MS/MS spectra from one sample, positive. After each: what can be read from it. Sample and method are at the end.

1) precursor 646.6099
252.2678 <0.021> "C17H34N+"; 264.2679 <0.219> "C18H34N+"; 278.2838 <0.036> "C19H36N+"; 279.2866 <0.008>; 282.2782 <0.037>; 296.2945 <0.006>; 382.4030 <0.006>; 441.2884 <0.009>; 628.6364 <0.015>; 646.6088 <1.000> "C40H81NNaO3+ (precursor)"
ID: Tentatively the lipid Cer 40:0;O2 (C40H81NO3, [M+Na]+). Another ion of the same compound would help confirm this. RT = 867 s Collision energy 25.

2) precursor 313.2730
81.0703 <0.079> "C6H9+"; 83.0859 <0.071> "C6H11+"; 85.0651 <0.010> "C5H9O+"; 85.1014 <0.083> "C6H13+"; 89.0598 <0.014>; 90.9768 <0.017>; 95.0857 <0.118> "C7H11+"; 97.1014 <0.059> "C7H13+"; 99.0806 <0.011> "C6H11O+"; 109.1013 <0.080> "C8H13+"; 111.1170 <0.025> "C8H15+"; 121.1010 <0.013> "C9H13+"; 123.1168 <0.049> "C9H15+"; 125.1321 <0.014> "C9H17+"; 135.1166 <0.014> "C10H15+"; 137.0955 <0.010> "C9H13O+"; 137.1322 <0.024> "C10H17+"; 151.1480 <0.015> "C11H19+"; 207.2086 <0.010>; 217.1950 <0.036> "C16H25+ (C3H12O3 lost)"; 225.2206 <0.018> "C15H29O+ (C4H8O2 lost)"; 235.2052 <0.029> "C16H27O+ (C3H10O2 lost)"; 239.2361 <0.031>; 253.2151 <0.024>; 257.2468 <0.044> "C16H33O2+ (C3H4O lost)"; 271.2260 <0.128> "C16H31O3+ (C3H6 lost)"; 277.2151 <0.010>; 313.2728 <1.000> "C19H37O3+ (precursor)"
ID: Probably MG 16:0, C19H38O4, as [M+H-H2O]+. RT = 866 s Collision energy 25.

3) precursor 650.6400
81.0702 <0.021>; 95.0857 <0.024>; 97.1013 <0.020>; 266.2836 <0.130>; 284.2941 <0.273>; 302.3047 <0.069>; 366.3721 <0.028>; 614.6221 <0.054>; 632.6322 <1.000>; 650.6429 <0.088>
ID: The ion is C42H84NO3+. RT = 863 s Collision energy 25.

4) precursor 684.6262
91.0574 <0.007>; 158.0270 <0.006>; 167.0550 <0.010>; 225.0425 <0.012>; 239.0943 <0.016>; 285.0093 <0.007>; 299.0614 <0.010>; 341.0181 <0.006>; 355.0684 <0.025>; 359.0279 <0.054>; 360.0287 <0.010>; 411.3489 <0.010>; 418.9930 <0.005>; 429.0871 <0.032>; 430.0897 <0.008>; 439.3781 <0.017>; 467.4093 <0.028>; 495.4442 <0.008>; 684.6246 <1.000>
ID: The ion is C43H83NNaO3+. Another ion of the same compound would help confirm this. RT = 869 s Collision energy 25.

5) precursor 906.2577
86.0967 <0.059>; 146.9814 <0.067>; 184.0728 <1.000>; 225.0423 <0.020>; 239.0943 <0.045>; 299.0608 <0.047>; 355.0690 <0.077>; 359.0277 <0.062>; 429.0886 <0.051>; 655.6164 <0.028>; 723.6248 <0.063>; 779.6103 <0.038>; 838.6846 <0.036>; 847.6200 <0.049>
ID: Likely siloxane background ion. The spectrum may be mixed. RT = 866 s Collision energy 25.

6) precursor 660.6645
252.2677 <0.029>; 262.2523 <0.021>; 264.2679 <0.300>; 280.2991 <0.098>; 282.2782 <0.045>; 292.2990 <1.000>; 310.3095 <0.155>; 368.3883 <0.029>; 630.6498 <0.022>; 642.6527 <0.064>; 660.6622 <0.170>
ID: The ion is C44H86NO2+. The spectrum may be mixed. RT = 862 s Collision energy 25.

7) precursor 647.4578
147.1163 <0.012> "C11H15+"; 189.1636 <0.007> "C14H21+"; 264.2681 <0.016>; 265.2714 <0.015>; 278.2827 <0.006>; 279.2875 <0.010>; 280.2905 <0.006>; 291.1141 <0.008> "C16H20O3P+"; 347.1762 <0.040> "C20H28O3P+"; 385.2281 <0.014>; 403.2381 <0.006>; 441.2910 <0.094>; 591.3947 <0.027> "C38H56O3P+ (C4H8 lost)"; 629.6371 <0.006>; 647.4570 <1.000> "C42H64O3P+ (precursor)"
ID: Ion C42H64O3P+, likely [M+H]+ of C42H63O3P; structure open. Likely class: Benzene and substituted derivatives. RT = 864 s Collision energy 25.
Ranked candidates for C42H63O3P [M+H]+: Irgafos 168, CC(C)(C)c1ccc(OP(Oc2ccc(C(C)(C)C)cc2C(C)(C)C)Oc2ccc(C(C)(C)C)cc2C(C)(C)C)c(C(C)(C)C)c1 (0.30) | tris(3,5-ditert-butylphenyl) phosphite, CC(C)(C)c1cc(OP(Oc2cc(C(C)(C)C)cc(C(C)(C)C)c2)Oc2cc(C(C)(C)C)cc(C(C)(C)C)c2)cc(C(C)(C)C)c1 (0.04) | not listed (0.66)

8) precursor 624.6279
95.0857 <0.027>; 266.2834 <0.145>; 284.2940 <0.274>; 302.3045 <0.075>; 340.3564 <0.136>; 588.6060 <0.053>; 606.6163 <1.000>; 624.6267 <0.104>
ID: Tentatively the lipid Cer 40:0;O2 (C40H81NO3, [M+H]+). RT = 866 s Collision energy 25.

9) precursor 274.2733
90.9770 <0.010>; 106.0861 <0.007> "C4H12NO2+"; 256.2631 <0.010> "C16H34NO+ (H2O lost)"; 274.2732 <1.000> "C16H36NO2+ (precursor)"
ID: The ion is C16H36NO2+. RT = 869 s Collision energy 25.
Ranked candidates: Palmitic acid, CCCCCCCCCCCCCCCC(=O)O as [M+NH4]+ (0.30) | Lauryldiethanolamine, CCCCCCCCCCCCN(CCO)CCO as [M+H]+ (0.04) | not listed (0.66)

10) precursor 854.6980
86.0968 <0.057> "C5H12N+"; 146.9814 <0.037>; 184.0729 <1.000> "C5H15NO4P+"; 671.6362 <0.033>; 795.6166 <0.110>; 854.6962 <0.161> "C50H97NO7P+ (precursor)"
ID: Ion C50H97NO7P+, likely [M+H]+ of C50H96NO7P; structure open. RT = 868 s Collision energy 25.

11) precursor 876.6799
81.0702 <0.038>; 83.0859 <0.044> "C6H11+"; 85.1016 <0.027>; 86.0967 <0.243> "C5H12N+"; 95.0856 <0.059> "C7H11+"; 97.1012 <0.030>; 109.1011 <0.043> "C8H13+"; 121.1012 <0.025>; 135.1167 <0.028>; 146.9814 <0.612> "C2H5NaO4P+"; 164.0083 <0.029>; 184.0729 <0.449>; 185.0765 <0.023>; 577.5181 <0.176>; 603.5323 <0.106> "C37H72NaO4+"; 625.5159 <0.039>; 671.6315 <0.104> "C43H84NaO3+"; 691.6528 <0.023>; 693.6122 <0.212>; 735.6274 <0.035>; 749.5082 <0.035>; 808.5873 <0.073>; 817.6061 <1.000> "C47H87NaO7P+ (C3H9N lost)"; 876.6815 <0.801> "C50H96NNaO7P+ (precursor)"
ID: Ion C50H96NNaO7P+, likely [M+Na]+ of C50H96NO7P; structure open. Likely class: Glycerophospholipids. RT = 864 s Collision energy 25.

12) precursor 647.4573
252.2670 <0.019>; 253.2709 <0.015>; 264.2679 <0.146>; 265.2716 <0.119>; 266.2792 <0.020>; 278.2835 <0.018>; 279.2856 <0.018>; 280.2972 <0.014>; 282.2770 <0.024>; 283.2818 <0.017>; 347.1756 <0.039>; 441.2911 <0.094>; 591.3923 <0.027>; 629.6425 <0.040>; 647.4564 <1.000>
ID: The ion is C42H64O3P+. A better scan would help confirm this. The spectrum may be mixed. RT = 871 s Collision energy 25.

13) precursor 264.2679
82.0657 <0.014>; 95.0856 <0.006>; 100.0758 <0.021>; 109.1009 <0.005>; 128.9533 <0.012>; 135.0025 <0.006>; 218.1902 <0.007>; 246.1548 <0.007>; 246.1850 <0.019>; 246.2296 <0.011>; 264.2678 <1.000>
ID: The ion is C18H34N+. A better scan would help confirm this. RT = 868 s Collision energy 25.

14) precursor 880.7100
86.0967 <0.123> "C5H12N+"; 124.9995 <0.022>; 146.9814 <0.288>; 184.0728 <1.000> "C5H15NO4P+"; 675.6288 <0.089> "C44H83O4+"; 697.6089 <0.258>; 821.6055 <0.215>
ID: Probably PC O-44:4, C52H98NO7P, as [M+H]+. RT = 863 s Collision energy 25.

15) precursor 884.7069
86.0967 <0.040>; 184.0728 <1.000> "C5H15NO4P+"; 185.0764 <0.023>; 884.7133 <0.081> "C51H99NO8P+ (precursor)"
ID: Best ion formula, uncertain: C51H99NO8P+. Likely class: Glycerophospholipids. RT = 869 s Collision energy 25.

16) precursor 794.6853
86.0968 <0.021>; 146.9815 <0.108>; 184.0729 <0.267> "C9H12O4+•"; 252.2679 <0.081> "C17H34N+"; 264.2679 <1.000> "C18H34N+"; 282.2783 <0.073>; 368.3871 <0.026>; 495.4477 <0.043>; 521.4565 <0.028>; 577.5156 <0.036>; 614.6215 <0.095>; 616.6381 <0.059> "C42H82NO+"; 632.6318 <0.060>; 648.6360 <0.046>; 670.6339 <0.100> "C41H84NO5+"; 735.5272 <0.062>
ID: Ion C48H92NO7+, likely [M+H-H2O]+ of C48H93NO8; structure open. RT = 867 s Collision energy 25.

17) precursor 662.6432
81.0703 <0.026>; 83.0857 <0.024>; 95.0857 <0.027>; 97.1013 <0.021>; 121.1009 <0.021>; 252.2678 <0.036>; 264.2679 <0.207> "C18H34N+"; 265.2723 <0.050>; 266.2835 <0.095> "C18H36N+"; 278.2835 <1.000> "C19H36N+"; 282.2780 <0.038>; 292.2986 <0.091>; 293.3025 <0.132>; 294.3062 <0.053>; 296.2938 <0.142>; 439.2023 <0.069>; 495.2646 <0.419>; 551.3271 <0.277>; 607.3893 <0.176>; 626.6211 <0.052>; 644.6339 <0.195> "C43H82NO2+ (H2O lost)"
ID: Ion C43H84NO3+, likely [M+H]+ of C43H83NO3; structure open. Likely class: Sphingolipids. RT = 863 s Collision energy 25.

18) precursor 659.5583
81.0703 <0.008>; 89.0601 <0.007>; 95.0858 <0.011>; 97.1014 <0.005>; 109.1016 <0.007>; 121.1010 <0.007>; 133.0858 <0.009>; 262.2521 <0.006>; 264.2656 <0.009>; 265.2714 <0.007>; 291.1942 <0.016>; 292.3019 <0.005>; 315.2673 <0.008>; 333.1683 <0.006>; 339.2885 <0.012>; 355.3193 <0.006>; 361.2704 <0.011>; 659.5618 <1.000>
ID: Best ion formula, uncertain: C42H75O5+. A better scan would help confirm this. RT = 865 s Collision energy 25.

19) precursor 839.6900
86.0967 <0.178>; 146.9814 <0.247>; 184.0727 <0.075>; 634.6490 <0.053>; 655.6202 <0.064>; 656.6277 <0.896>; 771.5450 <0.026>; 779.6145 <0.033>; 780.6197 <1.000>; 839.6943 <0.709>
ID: Neutral losses: C3H9N to 780.6197. Small ions: 86.0967 C5H12N+. RT = 866 s Collision energy 25.

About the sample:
Sample origin: Homo sapiens
Mass spectrometer: ABI Sciex 6600 TripleTOF
Study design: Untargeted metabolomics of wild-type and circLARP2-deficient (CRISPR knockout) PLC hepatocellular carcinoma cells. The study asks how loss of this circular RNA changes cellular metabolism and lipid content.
Sample metadata: strain: PLC/PRF/5 (PLC) hepatocellular carcinoma cell line; genotype: circLARP2 knockout; material: Cultured cells; chromatography: HILIC; ACQUITY UPLC BEH Amide (100 x 2.1mm,1.7um)
Data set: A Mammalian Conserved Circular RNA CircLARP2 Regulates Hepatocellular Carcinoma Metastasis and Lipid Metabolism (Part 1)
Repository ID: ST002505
